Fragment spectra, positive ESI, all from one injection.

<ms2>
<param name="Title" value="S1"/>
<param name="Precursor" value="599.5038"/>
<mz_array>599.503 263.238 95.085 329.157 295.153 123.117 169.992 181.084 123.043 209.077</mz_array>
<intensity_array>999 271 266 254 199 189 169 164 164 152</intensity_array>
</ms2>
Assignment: Tentative composition C39H67O4+. Eluted at 11.4 min.

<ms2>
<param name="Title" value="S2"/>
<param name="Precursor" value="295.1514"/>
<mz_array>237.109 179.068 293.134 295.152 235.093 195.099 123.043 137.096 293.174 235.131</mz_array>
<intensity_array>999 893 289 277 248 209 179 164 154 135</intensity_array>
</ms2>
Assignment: Tentative composition C14H24NaO5+. Eluted at 12.1 min.
Possible structures for C14H24O5 [M+Na]+ (probability): 1,2-bis[(4S)-2,2-dimethyl-1,3-dioxolan-4-yl]but-3-en-2-ol, C=CC(O)(CC1COC(C)(C)O1)C1COC(C)(C)O1 0.16; something else 0.84
Annotated peaks: 295.152 = C14H24NaO5+ (precursor); 235.131 = C12H20NaO3+; 235.093 = C11H16NaO4+; 195.099 = C9H16NaO3+; 179.068 = C8H12NaO3+; 137.096 = C9H13O+

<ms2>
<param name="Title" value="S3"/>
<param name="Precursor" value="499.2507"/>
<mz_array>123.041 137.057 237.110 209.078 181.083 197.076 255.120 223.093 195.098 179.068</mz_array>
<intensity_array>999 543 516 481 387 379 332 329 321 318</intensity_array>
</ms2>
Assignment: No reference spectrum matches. Formula: undetermined. Eluted at 12.6 min.

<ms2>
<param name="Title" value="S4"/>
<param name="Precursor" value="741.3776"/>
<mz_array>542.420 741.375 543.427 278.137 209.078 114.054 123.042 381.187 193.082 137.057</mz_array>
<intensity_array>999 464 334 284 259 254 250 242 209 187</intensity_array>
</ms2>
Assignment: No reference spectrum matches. Formula: undetermined. Small ions: 114.054 C5H8NO2+. Eluted at 12.0 min.

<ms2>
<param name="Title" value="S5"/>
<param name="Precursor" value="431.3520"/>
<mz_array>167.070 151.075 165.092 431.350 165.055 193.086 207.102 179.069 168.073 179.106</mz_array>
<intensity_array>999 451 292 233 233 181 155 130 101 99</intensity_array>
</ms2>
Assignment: Tentative composition C28H47O3+. Eluted at 10.5 min.
Possible structures for C28H46O3 [M+H]+ (probability): CC1=C(C)C2=C(CCC(C)(CCCC(C)CCCC(C)CCCC(C)C)O2)C(=O)C1=O 0.11; CC(=CCC1=C(O)C(C)=C(C)C(=O)C1=O)CCCC(C)CCCC(C)CCCC(C)C 0.06; Cc1c(O)cc2c(c1C)OC(C)(CCCC(C)CCCC(C)CCCC(C)C)CC2=O 0.05; Cc1c(O)cc2c(c1C=O)OC(C)(CCCC(C)CCCC(C)CCCC(C)C)CC2 0.03; something else 0.75
Annotated peaks: 431.350 = C28H47O3+ (precursor); 207.102 = C12H15O3+; 193.086 = C11H13O3+; 179.106 = C11H15O2+; 179.069 = C10H11O3+; 167.070 = C9H11O3+; 165.092 = C10H13O2+; 165.055 = C9H9O3+; 151.075 = C9H11O2+

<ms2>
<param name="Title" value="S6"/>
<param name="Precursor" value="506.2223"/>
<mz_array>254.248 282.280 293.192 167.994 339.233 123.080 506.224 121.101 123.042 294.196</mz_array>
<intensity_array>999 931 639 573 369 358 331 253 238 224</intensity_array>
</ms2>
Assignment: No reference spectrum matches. Formula: undetermined. Small ions: 121.101 C9H13+. Eluted at 11.0 min.

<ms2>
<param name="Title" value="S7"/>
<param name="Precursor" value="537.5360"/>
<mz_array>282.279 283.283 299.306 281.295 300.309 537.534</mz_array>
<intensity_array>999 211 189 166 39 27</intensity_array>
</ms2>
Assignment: Tentatively N-[2-(hexadecanoylamino)ethyl]hexadecanamide, CCCCCCCCCCCCCCCC(=O)NCCNC(=O)CCCCCCCCCCCCCCC or a related isomer (C34H68N2O2, [M+H]+). Eluted at 11.8 min.
Possible structures for C34H68N2O2 [M+H]+ (probability): N-[2-(hexadecanoylamino)ethyl]hexadecanamide, CCCCCCCCCCCCCCCC(=O)NCCNC(=O)CCCCCCCCCCCCCCC 0.68; something else 0.32
Annotated peaks: 537.534 = C34H69N2O2+ (precursor); 299.306 = C18H39N2O+; 282.279 = C18H36NO+; 281.295 = C18H37N2+

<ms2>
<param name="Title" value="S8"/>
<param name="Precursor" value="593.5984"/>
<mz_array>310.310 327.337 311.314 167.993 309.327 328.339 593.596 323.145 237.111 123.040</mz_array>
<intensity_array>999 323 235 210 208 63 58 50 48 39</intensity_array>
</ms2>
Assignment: Tentatively CCCCCCCCCCCCCCCCCC(=O)NCCNC(=O)CCCCCCCCCCCCCCCCC or a related isomer (C38H76N2O2, [M+H]+). Eluted at 11.4 min.
Possible structures for C38H76N2O2 [M+H]+ (probability): CCCCCCCCCCCCCCCCCC(=O)NCCNC(=O)CCCCCCCCCCCCCCCCC 0.65; N-(2-aminoethyl)-N-octadecanoyloctadecanamide, CCCCCCCCCCCCCCCCCC(=O)N(CCN)C(=O)CCCCCCCCCCCCCCCCC 0.03; CC(C)CCCCCCCCCCCCCCC(=O)NCCNC(=O)CCCCCCCCCCCCCCC(C)C 0.03; something else 0.29
Annotated peaks: 593.596 = C38H77N2O2+ (precursor); 327.337 = C20H43N2O+; 310.310 = C20H40NO+; 309.327 = C20H41N2+

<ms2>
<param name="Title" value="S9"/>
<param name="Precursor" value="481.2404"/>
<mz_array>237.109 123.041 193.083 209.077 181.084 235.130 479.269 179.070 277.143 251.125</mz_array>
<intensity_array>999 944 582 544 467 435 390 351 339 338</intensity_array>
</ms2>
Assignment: Tentative composition C23H38NaO9+. A better scan would help confirm this. Eluted at 12.8 min.
Annotated peaks: 277.143 = C16H21O4+; 251.125 = C12H20NaO4+; 235.130 = C12H20NaO3+; 193.083 = C9H14NaO3+; 181.084 = C8H14NaO3+; 179.070 = C10H11O3+

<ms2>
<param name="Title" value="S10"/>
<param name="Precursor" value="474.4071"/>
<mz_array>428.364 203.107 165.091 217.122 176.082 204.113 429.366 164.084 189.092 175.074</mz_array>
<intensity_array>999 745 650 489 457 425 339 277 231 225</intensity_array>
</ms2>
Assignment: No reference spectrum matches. Ranked ion formulas (unconfirmed): C27H57NO3P+ (score 0.15, explains 43%). Losses from the precursor: C2H6O to 428.364. Eluted at 11.4 min.

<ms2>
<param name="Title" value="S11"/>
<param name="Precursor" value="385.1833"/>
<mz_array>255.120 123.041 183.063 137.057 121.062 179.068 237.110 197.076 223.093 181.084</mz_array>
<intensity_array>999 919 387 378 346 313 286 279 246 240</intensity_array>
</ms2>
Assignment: Tentative composition C17H30NaO8+. Eluted at 12.5 min.
Annotated peaks: 255.120 = C11H20NaO5+; 183.063 = C7H12NaO4+; 181.084 = C8H14NaO3+; 179.068 = C8H12NaO3+; 121.062 = C6H10NaO+

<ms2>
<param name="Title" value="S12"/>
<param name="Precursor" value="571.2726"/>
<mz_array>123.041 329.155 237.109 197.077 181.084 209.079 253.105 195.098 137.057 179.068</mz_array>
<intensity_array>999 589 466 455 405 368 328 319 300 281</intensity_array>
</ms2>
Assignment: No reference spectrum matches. Formula: undetermined. Eluted at 12.4 min.

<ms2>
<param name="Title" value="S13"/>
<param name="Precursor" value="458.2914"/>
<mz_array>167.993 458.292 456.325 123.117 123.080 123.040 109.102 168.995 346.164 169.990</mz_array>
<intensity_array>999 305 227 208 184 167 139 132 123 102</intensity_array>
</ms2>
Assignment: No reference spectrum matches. Formula: undetermined. Small ions: 123.117 C9H15+, 109.102 C8H13+. Eluted at 11.3 min.

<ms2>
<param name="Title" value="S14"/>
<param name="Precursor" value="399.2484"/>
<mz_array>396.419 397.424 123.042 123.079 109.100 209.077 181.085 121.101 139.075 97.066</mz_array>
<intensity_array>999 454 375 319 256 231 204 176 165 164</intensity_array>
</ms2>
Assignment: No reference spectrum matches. Formula: undetermined. Small ions: 121.101 C9H13+. Eluted at 11.3 min.

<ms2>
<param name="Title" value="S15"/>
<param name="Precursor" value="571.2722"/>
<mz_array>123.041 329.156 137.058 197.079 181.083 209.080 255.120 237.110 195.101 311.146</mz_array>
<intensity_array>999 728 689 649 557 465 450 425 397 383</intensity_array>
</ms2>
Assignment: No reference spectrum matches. Formula: undetermined. Eluted at 12.6 min.

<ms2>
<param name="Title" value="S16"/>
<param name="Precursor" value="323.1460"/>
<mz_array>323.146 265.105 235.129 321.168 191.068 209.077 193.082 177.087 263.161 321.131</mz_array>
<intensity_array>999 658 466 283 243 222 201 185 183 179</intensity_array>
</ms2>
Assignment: Ion formula C15H24NaO6+; adduct and structure open. A better scan would help confirm this. Eluted at 12.7 min.

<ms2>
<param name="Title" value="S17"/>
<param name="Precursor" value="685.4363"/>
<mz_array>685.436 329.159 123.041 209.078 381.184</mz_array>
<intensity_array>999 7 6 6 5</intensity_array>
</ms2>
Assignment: Tentative composition C42H63NaO4P+. This ion alone may not settle the call. Eluted at 11.5 min.

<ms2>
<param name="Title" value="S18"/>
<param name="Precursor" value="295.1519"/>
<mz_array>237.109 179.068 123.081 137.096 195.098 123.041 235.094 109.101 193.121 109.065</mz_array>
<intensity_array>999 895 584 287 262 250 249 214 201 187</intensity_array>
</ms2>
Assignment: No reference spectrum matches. Ranked ion formulas (unconfirmed): C14H22F3O3+ (score 0.14, explains 71%). Small ions: 137.096 C9H13O+, 109.101 C8H13+, 109.065 C7H9O+. Eluted at 10.9 min.

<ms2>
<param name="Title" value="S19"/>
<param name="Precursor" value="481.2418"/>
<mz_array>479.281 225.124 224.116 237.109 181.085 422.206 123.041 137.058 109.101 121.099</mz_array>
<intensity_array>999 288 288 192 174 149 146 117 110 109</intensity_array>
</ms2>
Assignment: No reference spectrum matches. Formula: undetermined. Small ions: 109.101 C8H13+. Eluted at 10.9 min.

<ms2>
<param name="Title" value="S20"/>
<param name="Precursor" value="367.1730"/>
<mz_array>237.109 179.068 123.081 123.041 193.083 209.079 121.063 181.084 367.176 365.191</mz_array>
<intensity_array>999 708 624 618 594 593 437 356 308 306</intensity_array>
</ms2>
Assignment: Tentative composition C17H28NaO7+. A better scan would help confirm this. Eluted at 10.9 min.
Annotated peaks: 367.176 = C17H28NaO7+ (precursor); 193.083 = C9H14NaO3+; 181.084 = C8H14NaO3+; 179.068 = C8H12NaO3+; 121.063 = C6H10NaO+

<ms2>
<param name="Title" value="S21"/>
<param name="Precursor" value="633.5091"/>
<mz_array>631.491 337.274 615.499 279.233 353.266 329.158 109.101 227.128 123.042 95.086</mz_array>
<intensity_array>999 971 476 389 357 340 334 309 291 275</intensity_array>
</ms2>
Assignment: Ion formula C39H69O6+; adduct and structure open. Eluted at 10.6 min.

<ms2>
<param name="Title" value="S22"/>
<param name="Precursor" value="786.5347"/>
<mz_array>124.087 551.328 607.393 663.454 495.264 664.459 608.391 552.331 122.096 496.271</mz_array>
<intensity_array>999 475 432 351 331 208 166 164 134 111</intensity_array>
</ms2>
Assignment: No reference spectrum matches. Formula: undetermined. Small ions: 124.087 C6H10N3+. Eluted at 11.5 min.

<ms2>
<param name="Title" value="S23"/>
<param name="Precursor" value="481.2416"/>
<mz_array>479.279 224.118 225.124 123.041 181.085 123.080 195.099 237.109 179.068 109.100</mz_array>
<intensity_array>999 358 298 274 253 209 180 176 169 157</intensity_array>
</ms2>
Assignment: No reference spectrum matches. Formula: undetermined. Eluted at 10.8 min.

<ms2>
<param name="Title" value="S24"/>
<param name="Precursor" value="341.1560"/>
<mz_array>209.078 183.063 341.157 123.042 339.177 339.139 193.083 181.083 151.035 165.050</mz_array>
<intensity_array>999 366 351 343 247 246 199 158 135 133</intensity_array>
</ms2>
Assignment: Tentative composition C15H26NaO7+. This ion alone may not settle the call. Eluted at 12.3 min.
Annotated peaks: 341.157 = C15H26NaO7+ (precursor); 193.083 = C9H14NaO3+; 183.063 = C7H12NaO4+; 181.083 = C8H14NaO3+

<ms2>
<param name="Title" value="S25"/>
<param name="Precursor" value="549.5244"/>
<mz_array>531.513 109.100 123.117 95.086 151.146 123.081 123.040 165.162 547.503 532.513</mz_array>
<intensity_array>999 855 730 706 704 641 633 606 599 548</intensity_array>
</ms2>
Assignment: Tentative composition C36H69O3+. A better scan would help confirm this. Eluted at 10.9 min.

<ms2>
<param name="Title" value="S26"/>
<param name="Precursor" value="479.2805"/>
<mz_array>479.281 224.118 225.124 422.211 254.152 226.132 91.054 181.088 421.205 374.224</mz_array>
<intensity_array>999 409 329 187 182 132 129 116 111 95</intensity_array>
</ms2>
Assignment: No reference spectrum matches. Formula: undetermined. Small ions: 91.054 C7H7+. Often a marker: 91.054 (benzyl or tropylium); isomers are possible. Eluted at 10.9 min.

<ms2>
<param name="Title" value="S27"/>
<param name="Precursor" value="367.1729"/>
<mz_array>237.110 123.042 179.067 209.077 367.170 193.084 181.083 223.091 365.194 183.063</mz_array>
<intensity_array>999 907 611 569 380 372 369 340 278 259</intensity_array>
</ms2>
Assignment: Tentative composition C17H28NaO7+. This spectrum alone may not be enough to confirm it. Eluted at 12.4 min.
Annotated peaks: 367.170 = C17H28NaO7+ (precursor); 193.084 = C9H14NaO3+; 183.063 = C7H12NaO4+; 181.083 = C8H14NaO3+

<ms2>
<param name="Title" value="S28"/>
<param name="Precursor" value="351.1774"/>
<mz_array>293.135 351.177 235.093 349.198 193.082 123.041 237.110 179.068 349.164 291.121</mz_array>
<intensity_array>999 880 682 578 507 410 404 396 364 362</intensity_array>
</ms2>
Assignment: Likely formula C17H28O6 ([M+Na]+, ion C17H28NaO6+). Eluted at 12.7 min.
Annotated peaks: 351.177 = C17H28NaO6+ (precursor); 293.135 = C14H22NaO5+; 291.121 = C14H20NaO5+; 235.093 = C11H16NaO4+; 179.068 = C8H12NaO3+

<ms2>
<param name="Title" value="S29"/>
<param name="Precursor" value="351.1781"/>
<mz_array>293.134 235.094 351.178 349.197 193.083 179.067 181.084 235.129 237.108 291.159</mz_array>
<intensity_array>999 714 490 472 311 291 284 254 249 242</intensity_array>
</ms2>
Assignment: Likely formula C17H28O6 ([M+Na]+, ion C17H28NaO6+). Eluted at 12.2 min.

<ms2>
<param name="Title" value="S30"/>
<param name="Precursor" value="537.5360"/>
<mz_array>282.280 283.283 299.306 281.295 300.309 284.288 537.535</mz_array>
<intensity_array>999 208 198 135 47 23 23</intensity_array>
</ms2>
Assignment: Tentatively N-[2-(hexadecanoylamino)ethyl]hexadecanamide, CCCCCCCCCCCCCCCC(=O)NCCNC(=O)CCCCCCCCCCCCCCC or a related isomer (C34H68N2O2, [M+H]+). Likely class: Fatty Acyls. Eluted at 11.7 min.
Possible structures for C34H68N2O2 [M+H]+ (probability): N-[2-(hexadecanoylamino)ethyl]hexadecanamide, CCCCCCCCCCCCCCCC(=O)NCCNC(=O)CCCCCCCCCCCCCCC 0.68; something else 0.32
Annotated peaks: 537.535 = C34H69N2O2+ (precursor); 299.306 = C18H39N2O+; 282.280 = C18H36NO+; 281.295 = C18H37N2+

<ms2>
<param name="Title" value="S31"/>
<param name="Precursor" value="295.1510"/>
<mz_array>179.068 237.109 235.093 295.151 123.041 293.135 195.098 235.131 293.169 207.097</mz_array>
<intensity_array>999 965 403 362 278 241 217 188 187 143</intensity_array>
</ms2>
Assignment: Tentative composition C14H24NaO5+. Eluted at 12.6 min.
Possible structures for C14H24O5 [M+Na]+ (probability): 1,2-bis[(4S)-2,2-dimethyl-1,3-dioxolan-4-yl]but-3-en-2-ol, C=CC(O)(CC1COC(C)(C)O1)C1COC(C)(C)O1 0.16; something else 0.84
Annotated peaks: 295.151 = C14H24NaO5+ (precursor); 235.131 = C12H20NaO3+; 179.068 = C8H12NaO3+

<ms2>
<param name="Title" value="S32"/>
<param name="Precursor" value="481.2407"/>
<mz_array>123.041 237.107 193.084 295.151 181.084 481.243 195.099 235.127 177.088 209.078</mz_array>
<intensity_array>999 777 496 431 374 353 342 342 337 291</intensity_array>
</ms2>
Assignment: Likely formula C23H38O9 ([M+Na]+, ion C23H38NaO9+). A better scan would help confirm this. Eluted at 12.8 min.
Annotated peaks: 481.243 = C23H38NaO9+ (precursor); 295.151 = C14H24NaO5+; 195.099 = C9H16NaO3+; 193.084 = C9H14NaO3+; 181.084 = C8H14NaO3+; 177.088 = C9H14NaO2+

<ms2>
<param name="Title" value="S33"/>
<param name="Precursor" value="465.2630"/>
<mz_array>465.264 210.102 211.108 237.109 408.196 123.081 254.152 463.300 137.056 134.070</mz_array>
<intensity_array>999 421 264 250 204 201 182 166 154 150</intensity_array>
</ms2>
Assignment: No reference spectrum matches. Formula: undetermined. Eluted at 10.7 min.

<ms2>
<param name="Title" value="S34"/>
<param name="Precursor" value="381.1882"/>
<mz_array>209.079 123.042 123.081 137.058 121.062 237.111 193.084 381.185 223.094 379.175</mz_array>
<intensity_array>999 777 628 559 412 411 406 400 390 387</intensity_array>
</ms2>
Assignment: Tentative composition C18H30NaO7+. This spectrum alone may not be enough to confirm it. Eluted at 10.8 min.
Annotated peaks: 381.185 = C18H30NaO7+ (precursor); 223.094 = C10H16NaO4+; 193.084 = C9H14NaO3+; 121.062 = C6H10NaO+

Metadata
Source given for the study: food metagenome
Mass spectrometer: maXis
Preparation in this study: Ethanol extraction; C18 reversed-phase UHPLC; Bruker maXis Impact QTOF, positive polarity, LC-MS and LC-MS/MS.
Material: food
Extract: ethanol
Setting: Amazon food
Method: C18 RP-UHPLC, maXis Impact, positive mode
Food: Rice
Dataset: UrbanizationGradient Foods
